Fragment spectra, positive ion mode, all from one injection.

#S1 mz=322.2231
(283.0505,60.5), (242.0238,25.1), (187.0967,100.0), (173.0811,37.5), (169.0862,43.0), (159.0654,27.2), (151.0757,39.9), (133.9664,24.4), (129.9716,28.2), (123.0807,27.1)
Tentative composition C15H32NO6+. A better scan would help confirm this. Much of the strong signal is not assigned to this ion. Observed at 174 s.

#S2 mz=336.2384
(273.1702,15.3) = C14H25O5+ (loss of C2H9NO), (255.1595,18.1) = C14H23O4+ (loss of C2H11NO2), (188.1000,12.4), (187.0967,100.0), (170.0895,5.3), (169.0862,54.5) = C9H13O3+ (loss of C7H21NO3), (152.0793,4.4), (151.0756,47.8) = C9H11O2+ (loss of C7H23NO4), (141.0912,5.5) = C8H13O2+ (loss of C8H21NO4), (123.0806,25.2) = C8H11O+
C16H34NO6+; most likely C16H30O6 as [M+NH4]+. No structure assigned. (p = 0.85). Observed at 174 s.

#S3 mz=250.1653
(233.1387,9.0) = C11H21O5+ (loss of NH3), (216.1314,12.9), (215.1281,100.0) = C11H19O4+ (loss of H2O + NH3), (147.0654,28.5) = C6H11O4+ (loss of C5H13NO), (129.0548,61.3) = C6H9O3+ (loss of C5H15NO2), (111.0442,69.6) = C6H7O2+ (loss of C5H17NO3), (101.0598,42.6) = C5H9O2+ (loss of C6H15NO3), (83.0857,7.9) = C6H11+ (loss of C5H13NO5), (83.0494,8.0) = C5H7O+ (loss of C6H17NO4), (69.0703,12.9) = C5H9+ (loss of C6H15NO5)
Tentatively neopentyl glycol adipate, CC(C)(CO)COC(=O)CCCCC(=O)O (C11H20O5, [M+NH4]+). (p = 0.64). Observed at 175 s.
Structure candidates for C11H20O5 [M+NH4]+, most likely first: neopentyl glycol adipate, CC(C)(CO)COC(=O)CCCCC(=O)O 64%; 6-(2-hydroxypentoxy)-6-oxohexanoic acid, CCCC(O)COC(=O)CCCCC(=O)O 4%; 6-(3-hydroxypentoxy)-6-oxohexanoic acid, CCC(O)CCOC(=O)CCCCC(=O)O 4%; 6-(5-hydroxypentoxy)-6-oxohexanoic acid, O=C(O)CCCCC(=O)OCCCCCO 3%; not listed 25%

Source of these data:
Organism or sample type: Mus musculus
Instrument: Q Exactive
Method: C18 positive mode DDA Q Exactive
Material: serum
Dataset: Maternal Infant Mouse Antibiotics
Keywords: antibiotics, milk
